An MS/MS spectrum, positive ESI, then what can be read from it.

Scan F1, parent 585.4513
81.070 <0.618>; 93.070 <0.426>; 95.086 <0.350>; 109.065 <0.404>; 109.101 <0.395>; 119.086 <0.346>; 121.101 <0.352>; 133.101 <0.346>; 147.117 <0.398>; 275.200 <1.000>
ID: Main product ions: 275.200 C18H27O2+, 109.065 C7H9O+, 93.070 C7H9+, 81.070 C6H9+. Ion formula probably C37H61O5+. tR 6.4 min.

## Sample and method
Organism: Zea mays with Bacillus subtilis
Instrument: Q-Exactive
Preparation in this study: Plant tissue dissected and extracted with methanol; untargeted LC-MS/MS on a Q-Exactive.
Extract: methanol
Material: corn plant tissue
Treatment: Bacillus subtilis inoculation
Study: Corn-Bacillus Interaction V
